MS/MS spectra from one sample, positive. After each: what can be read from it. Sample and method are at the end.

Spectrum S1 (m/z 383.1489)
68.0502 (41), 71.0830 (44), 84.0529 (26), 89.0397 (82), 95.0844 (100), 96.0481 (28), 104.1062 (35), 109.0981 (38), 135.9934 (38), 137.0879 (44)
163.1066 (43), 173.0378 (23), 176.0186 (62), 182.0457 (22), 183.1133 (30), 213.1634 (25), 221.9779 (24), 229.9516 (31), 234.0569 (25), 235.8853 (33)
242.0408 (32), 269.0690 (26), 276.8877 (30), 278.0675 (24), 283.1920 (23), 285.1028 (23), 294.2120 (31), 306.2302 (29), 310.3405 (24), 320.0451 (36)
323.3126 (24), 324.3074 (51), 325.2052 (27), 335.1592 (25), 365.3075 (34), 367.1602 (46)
Fragments with one fitting formula: 163.1066 C6H15N2O3+, 104.1062 C5H14NO+, 68.0502 C4H6N+. Possible markers: 104.1062 (choline). Formula: undetermined. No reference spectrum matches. Elutes at 887 s.

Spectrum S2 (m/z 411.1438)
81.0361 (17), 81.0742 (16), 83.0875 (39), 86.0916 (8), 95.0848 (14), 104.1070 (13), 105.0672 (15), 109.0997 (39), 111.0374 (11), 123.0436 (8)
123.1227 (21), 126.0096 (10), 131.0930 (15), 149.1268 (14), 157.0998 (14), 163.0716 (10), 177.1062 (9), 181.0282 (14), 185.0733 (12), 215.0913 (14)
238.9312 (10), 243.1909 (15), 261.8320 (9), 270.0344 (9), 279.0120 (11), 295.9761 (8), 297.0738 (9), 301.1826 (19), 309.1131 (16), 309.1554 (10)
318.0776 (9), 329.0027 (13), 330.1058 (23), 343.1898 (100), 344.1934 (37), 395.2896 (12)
Fragments with one fitting formula: 104.1070 C5H14NO+, 95.0848 C7H11+. Formula: undetermined. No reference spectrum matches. Elutes at 889 s.

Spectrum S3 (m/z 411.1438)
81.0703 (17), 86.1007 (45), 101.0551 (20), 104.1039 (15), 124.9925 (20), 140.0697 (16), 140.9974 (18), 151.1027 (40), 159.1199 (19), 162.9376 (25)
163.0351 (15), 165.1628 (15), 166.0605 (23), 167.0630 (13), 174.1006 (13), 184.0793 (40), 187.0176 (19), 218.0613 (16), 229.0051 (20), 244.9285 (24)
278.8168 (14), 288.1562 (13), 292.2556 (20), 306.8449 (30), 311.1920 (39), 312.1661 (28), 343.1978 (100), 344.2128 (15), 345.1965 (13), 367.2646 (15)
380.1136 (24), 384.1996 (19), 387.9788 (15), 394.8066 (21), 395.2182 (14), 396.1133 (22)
Fragments with one fitting formula: 165.1628 C12H21+, 81.0703 C6H9+. Formula: undetermined. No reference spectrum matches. Elutes at 892 s.

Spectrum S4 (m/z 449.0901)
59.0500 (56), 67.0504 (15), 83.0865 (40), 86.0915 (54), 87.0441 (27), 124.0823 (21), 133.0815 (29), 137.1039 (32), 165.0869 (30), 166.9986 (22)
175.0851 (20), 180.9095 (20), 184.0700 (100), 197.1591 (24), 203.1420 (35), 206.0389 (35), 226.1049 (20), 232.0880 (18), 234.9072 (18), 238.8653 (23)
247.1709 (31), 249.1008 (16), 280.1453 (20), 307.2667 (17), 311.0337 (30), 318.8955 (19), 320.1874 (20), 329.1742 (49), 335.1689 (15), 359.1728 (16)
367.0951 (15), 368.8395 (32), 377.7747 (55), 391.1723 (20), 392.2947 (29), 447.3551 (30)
Fragments with one fitting formula: 87.0441 C4H7O2+, 59.0500 C3H7O+. Formula: undetermined. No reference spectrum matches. Elutes at 895 s.

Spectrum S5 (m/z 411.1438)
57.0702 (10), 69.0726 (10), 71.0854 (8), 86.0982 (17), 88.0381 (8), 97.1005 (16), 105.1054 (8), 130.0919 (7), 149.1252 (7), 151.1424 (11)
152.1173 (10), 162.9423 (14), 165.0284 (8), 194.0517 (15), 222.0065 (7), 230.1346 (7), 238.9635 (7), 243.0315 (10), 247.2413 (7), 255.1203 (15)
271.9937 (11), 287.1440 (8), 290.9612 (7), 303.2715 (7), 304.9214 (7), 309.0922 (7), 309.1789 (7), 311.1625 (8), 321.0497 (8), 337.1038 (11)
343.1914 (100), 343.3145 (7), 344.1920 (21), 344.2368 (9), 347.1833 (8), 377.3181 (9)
Fragments with one fitting formula: 152.1173 C8H14N3+, 97.1005 C7H13+, 88.0381 C3H6NO2+, 71.0854 C5H11+, 57.0702 C4H9+. Formula: undetermined. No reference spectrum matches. Elutes at 910 s.

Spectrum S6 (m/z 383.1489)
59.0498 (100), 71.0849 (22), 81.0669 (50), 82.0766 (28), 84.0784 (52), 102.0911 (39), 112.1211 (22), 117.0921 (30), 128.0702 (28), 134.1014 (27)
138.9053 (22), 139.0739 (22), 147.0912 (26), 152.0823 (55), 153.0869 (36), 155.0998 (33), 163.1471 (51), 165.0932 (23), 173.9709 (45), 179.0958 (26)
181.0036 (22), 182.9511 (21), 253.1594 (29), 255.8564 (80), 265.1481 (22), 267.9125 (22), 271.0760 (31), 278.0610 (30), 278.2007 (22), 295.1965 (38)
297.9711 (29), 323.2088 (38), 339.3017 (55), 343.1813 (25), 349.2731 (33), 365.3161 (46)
Ion formula probably C22H23O6+. Much of the strong signal is not assigned to this ion. Elutes at 912 s.

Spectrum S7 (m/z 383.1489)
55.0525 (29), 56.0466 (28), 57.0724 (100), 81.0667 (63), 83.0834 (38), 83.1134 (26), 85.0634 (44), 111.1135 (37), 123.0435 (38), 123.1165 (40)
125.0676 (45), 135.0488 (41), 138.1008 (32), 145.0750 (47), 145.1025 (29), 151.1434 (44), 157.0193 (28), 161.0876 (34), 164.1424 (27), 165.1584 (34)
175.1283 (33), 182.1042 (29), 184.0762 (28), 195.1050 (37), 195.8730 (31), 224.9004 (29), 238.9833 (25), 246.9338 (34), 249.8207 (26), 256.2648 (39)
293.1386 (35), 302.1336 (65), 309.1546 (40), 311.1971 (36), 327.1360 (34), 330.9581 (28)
Fragments with one fitting formula: 164.1424 C11H18N+, 145.0750 C9H9N2+, 123.1165 C9H15+. Formula: undetermined. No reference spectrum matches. Elutes at 915 s.

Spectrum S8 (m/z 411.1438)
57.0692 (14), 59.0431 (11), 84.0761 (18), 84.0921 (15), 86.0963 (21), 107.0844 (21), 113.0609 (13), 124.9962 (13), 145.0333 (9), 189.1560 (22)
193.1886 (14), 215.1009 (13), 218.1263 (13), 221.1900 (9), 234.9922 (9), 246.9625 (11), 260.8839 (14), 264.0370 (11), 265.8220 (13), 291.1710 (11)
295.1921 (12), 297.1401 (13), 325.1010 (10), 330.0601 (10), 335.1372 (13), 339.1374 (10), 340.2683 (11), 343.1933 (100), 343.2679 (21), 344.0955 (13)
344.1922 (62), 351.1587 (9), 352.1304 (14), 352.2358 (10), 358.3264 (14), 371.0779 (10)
Fragments with one fitting formula: 107.0844 C8H11+, 86.0963 C5H12N+, 57.0692 C4H9+. Possible markers: 86.0963 (leucine or isoleucine immonium). Formula: undetermined. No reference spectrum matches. Elutes at 928 s.

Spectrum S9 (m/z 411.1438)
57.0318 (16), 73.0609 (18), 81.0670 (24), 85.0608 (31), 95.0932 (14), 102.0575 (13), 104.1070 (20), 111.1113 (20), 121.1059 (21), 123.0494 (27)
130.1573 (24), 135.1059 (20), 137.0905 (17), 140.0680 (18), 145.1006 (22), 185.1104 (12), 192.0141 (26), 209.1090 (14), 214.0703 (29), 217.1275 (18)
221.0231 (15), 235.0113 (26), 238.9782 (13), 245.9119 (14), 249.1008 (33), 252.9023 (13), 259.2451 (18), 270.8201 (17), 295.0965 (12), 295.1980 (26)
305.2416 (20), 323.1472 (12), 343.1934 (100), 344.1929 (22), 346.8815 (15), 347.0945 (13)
Fragments with one fitting formula: 145.1006 C11H13+, 104.1070 C5H14NO+. Possible markers: 104.1070 (choline). Formula: undetermined. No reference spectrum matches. Elutes at 935 s.

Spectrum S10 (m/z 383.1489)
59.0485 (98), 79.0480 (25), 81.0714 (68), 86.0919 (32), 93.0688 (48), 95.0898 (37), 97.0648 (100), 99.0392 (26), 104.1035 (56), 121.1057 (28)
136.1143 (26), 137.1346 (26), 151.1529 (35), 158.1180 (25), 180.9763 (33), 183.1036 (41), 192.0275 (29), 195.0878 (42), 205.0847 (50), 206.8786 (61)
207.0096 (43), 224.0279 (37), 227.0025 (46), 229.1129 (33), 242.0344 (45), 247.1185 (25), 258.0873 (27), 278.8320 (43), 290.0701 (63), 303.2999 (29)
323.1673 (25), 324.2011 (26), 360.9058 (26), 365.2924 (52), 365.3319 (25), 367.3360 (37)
Fragments with one fitting formula: 158.1180 C8H16NO2+, 97.0648 C6H9O+, 93.0688 C7H9+, 59.0485 C3H7O+. Formula: undetermined. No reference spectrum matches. Elutes at 940 s.

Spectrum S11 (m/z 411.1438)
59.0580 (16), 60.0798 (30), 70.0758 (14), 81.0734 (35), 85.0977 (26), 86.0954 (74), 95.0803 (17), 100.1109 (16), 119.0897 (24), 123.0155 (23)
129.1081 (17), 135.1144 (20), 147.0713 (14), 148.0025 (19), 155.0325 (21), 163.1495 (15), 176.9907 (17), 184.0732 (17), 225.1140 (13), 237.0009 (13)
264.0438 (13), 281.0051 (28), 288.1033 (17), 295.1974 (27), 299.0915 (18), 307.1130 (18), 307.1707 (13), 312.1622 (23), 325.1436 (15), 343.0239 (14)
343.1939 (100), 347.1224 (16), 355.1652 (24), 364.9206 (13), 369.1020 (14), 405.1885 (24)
Losses from the precursor: C3H2O3 to 325.1436. Fragments with one fitting formula: 100.1109 C6H14N+, 86.0954 C5H12N+, 60.0798 C3H10N+. Formula: undetermined. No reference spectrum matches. Elutes at 949 s.

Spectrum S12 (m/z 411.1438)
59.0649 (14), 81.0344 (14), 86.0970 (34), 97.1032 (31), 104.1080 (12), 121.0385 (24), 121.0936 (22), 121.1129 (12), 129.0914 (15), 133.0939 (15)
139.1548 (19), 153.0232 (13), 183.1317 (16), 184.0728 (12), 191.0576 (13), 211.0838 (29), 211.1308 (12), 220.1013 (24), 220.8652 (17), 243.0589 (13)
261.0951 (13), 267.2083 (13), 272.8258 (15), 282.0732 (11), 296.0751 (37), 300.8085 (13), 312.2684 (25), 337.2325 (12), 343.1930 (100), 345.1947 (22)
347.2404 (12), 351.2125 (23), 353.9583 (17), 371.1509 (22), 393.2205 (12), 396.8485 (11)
Fragments with one fitting formula: 129.0914 C7H13O2+, 86.0970 C5H12N+. Formula: undetermined. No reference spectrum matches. Elutes at 952 s.

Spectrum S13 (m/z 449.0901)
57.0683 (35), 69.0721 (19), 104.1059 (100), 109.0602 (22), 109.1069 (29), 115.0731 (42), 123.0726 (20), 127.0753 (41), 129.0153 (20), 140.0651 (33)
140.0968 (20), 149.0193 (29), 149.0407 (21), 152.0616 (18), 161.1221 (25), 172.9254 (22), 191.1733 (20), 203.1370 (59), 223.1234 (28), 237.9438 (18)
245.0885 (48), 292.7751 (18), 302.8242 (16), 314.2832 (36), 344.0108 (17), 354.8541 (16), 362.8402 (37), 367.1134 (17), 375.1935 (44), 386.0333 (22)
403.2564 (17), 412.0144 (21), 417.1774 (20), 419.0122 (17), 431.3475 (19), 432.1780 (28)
Fragments with one fitting formula: 127.0753 C7H11O2+, 104.1059 C5H14NO+. Possible markers: 104.1059 (choline). Formula: undetermined. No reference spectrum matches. Elutes at 955 s.

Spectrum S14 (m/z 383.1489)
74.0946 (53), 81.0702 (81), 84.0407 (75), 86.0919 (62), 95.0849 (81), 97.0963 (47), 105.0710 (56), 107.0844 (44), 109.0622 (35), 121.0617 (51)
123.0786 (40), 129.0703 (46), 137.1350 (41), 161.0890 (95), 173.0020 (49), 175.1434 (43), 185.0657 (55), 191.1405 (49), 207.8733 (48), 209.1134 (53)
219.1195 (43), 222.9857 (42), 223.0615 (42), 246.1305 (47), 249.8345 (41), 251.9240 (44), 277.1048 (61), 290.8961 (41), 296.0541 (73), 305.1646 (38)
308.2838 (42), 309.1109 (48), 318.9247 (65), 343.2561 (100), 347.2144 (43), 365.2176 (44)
Ion formula probably C22H23O6+. Much of the strong signal is not assigned to this ion. Elutes at 957 s.

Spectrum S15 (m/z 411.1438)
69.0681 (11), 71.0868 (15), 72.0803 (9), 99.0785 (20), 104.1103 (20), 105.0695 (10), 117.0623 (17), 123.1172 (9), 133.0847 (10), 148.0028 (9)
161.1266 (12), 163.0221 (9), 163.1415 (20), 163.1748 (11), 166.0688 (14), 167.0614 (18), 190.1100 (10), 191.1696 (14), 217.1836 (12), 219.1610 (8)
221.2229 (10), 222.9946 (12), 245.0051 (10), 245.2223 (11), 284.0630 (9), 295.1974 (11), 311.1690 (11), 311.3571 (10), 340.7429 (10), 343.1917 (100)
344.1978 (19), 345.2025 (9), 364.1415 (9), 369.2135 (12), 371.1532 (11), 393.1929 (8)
Fragments with one fitting formula: 123.1172 C9H15+, 105.0695 C8H9+, 72.0803 C4H10N+. Formula: undetermined. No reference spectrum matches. Elutes at 959 s.

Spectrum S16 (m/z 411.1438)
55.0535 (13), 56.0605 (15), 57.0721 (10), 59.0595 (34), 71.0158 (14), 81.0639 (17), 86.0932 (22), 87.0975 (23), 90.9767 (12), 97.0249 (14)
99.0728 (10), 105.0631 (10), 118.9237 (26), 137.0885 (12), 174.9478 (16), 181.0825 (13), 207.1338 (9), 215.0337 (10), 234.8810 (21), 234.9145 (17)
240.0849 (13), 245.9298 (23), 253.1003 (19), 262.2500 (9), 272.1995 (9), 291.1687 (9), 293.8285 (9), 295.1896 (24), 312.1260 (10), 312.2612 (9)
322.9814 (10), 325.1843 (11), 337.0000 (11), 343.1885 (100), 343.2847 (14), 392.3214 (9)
Fragments with one fitting formula: 59.0595 C2H7N2+, 55.0535 C4H7+. Formula: undetermined. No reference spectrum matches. Elutes at 963 s.

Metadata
Organism: Homo sapiens
Instrument: 6520 Quadrupole Time-of-Flight LC/MS
Study design: In vitro metabolism of curcumin by human liver microsomes, analysed by LC-MS to detect curcumin metabolites.
Preparation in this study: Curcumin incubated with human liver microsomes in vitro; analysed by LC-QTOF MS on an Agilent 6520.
Treatment: curcumin
Material: human liver microsomes
Setting: in vitro incubation
Title: curcumin metabolite by human liver microsomes in vitro
